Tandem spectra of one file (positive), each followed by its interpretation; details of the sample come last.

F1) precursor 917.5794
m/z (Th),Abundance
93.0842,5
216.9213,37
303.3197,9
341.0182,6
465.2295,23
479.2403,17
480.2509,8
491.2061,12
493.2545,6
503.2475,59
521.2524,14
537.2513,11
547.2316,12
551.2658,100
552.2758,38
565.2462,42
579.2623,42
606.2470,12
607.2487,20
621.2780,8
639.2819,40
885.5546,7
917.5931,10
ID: Ion formula probably C56H77N4O7+. (p = 0.54). RT 14.4 min.
Possible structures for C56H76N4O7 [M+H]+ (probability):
- C=Cc1c(C)c2cc3nc(c4c5nc(cc6[nH]c(cc1[nH]2)c(C)c6CC)C(C)=C5C(=O)OC4(OC)C(=O)OC)C(CCC(=O)OCC=C(C)CCCC(C)CCCC(C)CCCC(C)C)C3C: 27%
- C=Cc1c2[nH]c(c1C)C=C1N=C(C(=C(O)C(=O)OC)C3=NC(=CC4=NC(=C2)C(C)=C4CC)C(C)=C3C(=O)OC)C(CCC(=O)OCC=C(C)CCCC(C)CCCC(C)CCCC(C)C)C1C: 4%
- other: 69%
Assigned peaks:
- 480.2509 C27H34N3O5+
- 491.2061 C27H29N3O6+•
- 493.2545 C37H33O+
- 503.2475 C34H33NO3+•
- 521.2524 C29H35N3O6+•
- 537.2513 C32H33N4O4+
- 547.2316 C30H33N3O7+•
- 551.2658 C33H35N4O4+
- 552.2758 C35H38NO5+
- 565.2462 C33H33N4O5+
- 579.2623 C34H35N4O5+
- 639.2819 C36H39N4O7+
- 885.5546 C55H73N4O6+ loss of CH4O

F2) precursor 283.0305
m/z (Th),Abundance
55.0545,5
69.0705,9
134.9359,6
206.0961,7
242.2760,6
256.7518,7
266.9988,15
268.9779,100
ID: Likely inorganic or metal-containing ion. This scan alone may not settle the call. (p = 0.78). RT 14.4 min.

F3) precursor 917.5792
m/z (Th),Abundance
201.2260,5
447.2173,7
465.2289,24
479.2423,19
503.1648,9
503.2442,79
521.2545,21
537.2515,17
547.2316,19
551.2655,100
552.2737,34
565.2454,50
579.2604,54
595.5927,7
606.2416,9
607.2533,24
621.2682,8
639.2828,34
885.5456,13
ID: Ion formula probably C56H77N4O7+. (p = 0.54). RT 14.5 min.
Possible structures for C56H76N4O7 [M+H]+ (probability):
- C=Cc1c(C)c2cc3nc(c4c5nc(cc6[nH]c(cc1[nH]2)c(C)c6CC)C(C)=C5C(=O)OC4(OC)C(=O)OC)C(CCC(=O)OCC=C(C)CCCC(C)CCCC(C)CCCC(C)C)C3C: 27%
- C=Cc1c2[nH]c(c1C)C=C1N=C(C(=C(O)C(=O)OC)C3=NC(=CC4=NC(=C2)C(C)=C4CC)C(C)=C3C(=O)OC)C(CCC(=O)OCC=C(C)CCCC(C)CCCC(C)CCCC(C)C)C1C: 4%
- other: 69%
Assigned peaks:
- 447.2173 C28H31O5+
- 479.2423 C27H33N3O5+•
- 503.1648 C36H23O3+
- 503.2442 C31H35O6+
- 521.2545 C31H37O7+
- 537.2515 C32H33N4O4+
- 547.2316 C30H33N3O7+•
- 551.2655 C33H35N4O4+
- 552.2737 C30H38N3O7+
- 565.2454 C33H33N4O5+
- 579.2604 C34H35N4O5+
- 639.2828 C36H39N4O7+

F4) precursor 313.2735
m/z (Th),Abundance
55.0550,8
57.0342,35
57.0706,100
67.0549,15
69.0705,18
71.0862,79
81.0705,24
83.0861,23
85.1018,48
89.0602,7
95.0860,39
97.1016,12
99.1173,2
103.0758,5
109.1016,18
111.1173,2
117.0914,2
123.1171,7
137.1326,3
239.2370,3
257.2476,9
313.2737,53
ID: Likely the lipid MG 16:0 (C19H38O4, [M+H-H2O]+). (p = 0.84). RT 14.9 min.
Assigned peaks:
- 55.0550 C4H7+
- 57.0342 C3H5O+
- 57.0706 C4H9+
- 67.0549 C5H7+
- 69.0705 C5H9+
- 71.0862 C5H11+
- 81.0705 C6H9+
- 83.0861 C6H11+
- 85.1018 C6H13+
- 95.0860 C7H11+
- 97.1016 C7H13+
- 103.0758 C5H11O2+
- 109.1016 C8H13+
- 123.1171 C9H15+
- 257.2476 C16H33O2+ loss of C3H4O
- 313.2737 C19H37O3+ precursor

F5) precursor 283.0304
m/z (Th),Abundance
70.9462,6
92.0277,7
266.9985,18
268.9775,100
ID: Likely inorganic or metal-containing ion. (p = 0.65). RT 14.6 min.

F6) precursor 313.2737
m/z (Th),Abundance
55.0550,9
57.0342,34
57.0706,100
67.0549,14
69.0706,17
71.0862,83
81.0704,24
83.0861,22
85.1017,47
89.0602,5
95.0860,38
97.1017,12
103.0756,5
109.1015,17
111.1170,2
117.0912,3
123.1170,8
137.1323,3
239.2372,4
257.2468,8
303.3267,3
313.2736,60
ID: Likely the lipid MG 16:0 (C19H38O4, [M+H-H2O]+). (p = 0.84). RT 14.3 min.
Assigned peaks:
- 55.0550 C4H7+
- 57.0342 C3H5O+
- 57.0706 C4H9+
- 67.0549 C5H7+
- 69.0706 C5H9+
- 71.0862 C5H11+
- 81.0704 C6H9+
- 83.0861 C6H11+
- 85.1017 C6H13+
- 95.0860 C7H11+
- 97.1017 C7H13+
- 103.0756 C5H11O2+
- 109.1015 C8H13+
- 123.1170 C9H15+
- 313.2736 C19H37O3+ precursor

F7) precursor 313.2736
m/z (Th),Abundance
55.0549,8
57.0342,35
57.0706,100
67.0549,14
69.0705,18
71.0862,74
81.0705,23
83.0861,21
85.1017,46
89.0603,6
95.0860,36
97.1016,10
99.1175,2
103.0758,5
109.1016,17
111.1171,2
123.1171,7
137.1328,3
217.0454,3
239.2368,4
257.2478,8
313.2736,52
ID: Likely the lipid MG 16:0 (C19H38O4, [M+H-H2O]+). (p = 0.84). RT 15.1 min.
Assigned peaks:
- 55.0549 C4H7+
- 57.0342 C3H5O+
- 57.0706 C4H9+
- 67.0549 C5H7+
- 69.0705 C5H9+
- 71.0862 C5H11+
- 81.0705 C6H9+
- 83.0861 C6H11+
- 85.1017 C6H13+
- 95.0860 C7H11+
- 97.1016 C7H13+
- 103.0758 C5H11O2+
- 109.1016 C8H13+
- 123.1171 C9H15+
- 257.2478 C16H33O2+ loss of C3H4O
- 313.2736 C19H37O3+ precursor

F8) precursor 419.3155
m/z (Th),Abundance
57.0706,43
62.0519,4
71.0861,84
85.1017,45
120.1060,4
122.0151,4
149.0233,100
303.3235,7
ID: Small ions: 85.1017 C6H13+, 71.0861 C5H11+, 57.0706 C4H9+. No formula scored well. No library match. RT 14.6 min.

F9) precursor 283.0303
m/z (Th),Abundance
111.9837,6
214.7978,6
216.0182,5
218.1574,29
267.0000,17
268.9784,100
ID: Likely inorganic or metal-containing ion. This scan alone may not settle the call. (p = 0.78). RT 15.0 min.

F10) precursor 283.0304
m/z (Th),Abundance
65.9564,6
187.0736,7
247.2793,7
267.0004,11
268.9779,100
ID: Likely inorganic or metal-containing ion. This scan alone may not settle the call. (p = 0.78). RT 15.1 min.

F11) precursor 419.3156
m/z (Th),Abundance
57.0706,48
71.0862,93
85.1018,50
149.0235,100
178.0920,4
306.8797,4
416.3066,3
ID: Formula candidates: C26H43O4+ (score 0.81, explains 68%). The first would be C26H42O4 as [M+H]+. Under C26H43O4+: main product ions: 149.0235 C8H5O3+, 85.1018 C6H13+, 71.0862 C5H11+, 57.0706 C4H9+. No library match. RT 14.5 min.

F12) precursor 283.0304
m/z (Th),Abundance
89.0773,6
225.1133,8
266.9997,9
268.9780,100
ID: Likely inorganic or metal-containing ion. This scan alone may not settle the call. (p = 0.78). RT 14.5 min.

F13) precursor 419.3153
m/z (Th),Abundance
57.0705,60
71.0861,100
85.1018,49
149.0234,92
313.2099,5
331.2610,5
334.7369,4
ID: Formula candidates: C26H43O4+ (score 0.90, explains 84%). The first would be C26H42O4 as [M+H]+. Under C26H43O4+: fragments: 149.0234 C8H5O3+, 85.1018 C6H13+, 71.0861 C5H11+, 57.0705 C4H9+. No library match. RT 14.8 min.

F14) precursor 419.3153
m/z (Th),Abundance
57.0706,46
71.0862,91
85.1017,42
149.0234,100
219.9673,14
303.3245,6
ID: Small ions: 149.0234 C8H5O3+, 85.1017 C6H13+, 71.0862 C5H11+. Often a marker: 149.0234 (phthalate); isomers are possible. No formula scored well. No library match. RT 14.7 min.

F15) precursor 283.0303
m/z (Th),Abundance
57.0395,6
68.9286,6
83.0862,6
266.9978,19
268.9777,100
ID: Likely inorganic or metal-containing ion. This scan alone may not settle the call. (p = 0.78). RT 14.9 min.

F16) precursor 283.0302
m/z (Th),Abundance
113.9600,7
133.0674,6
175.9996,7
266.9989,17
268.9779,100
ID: Likely inorganic or metal-containing ion. This scan alone may not settle the call. (p = 0.78). RT 14.7 min.

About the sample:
Acquired on: Q Exactive HF
This injection: method: C18 reverse phase, positive ESI, Q Exactive HF; run type: blank
Data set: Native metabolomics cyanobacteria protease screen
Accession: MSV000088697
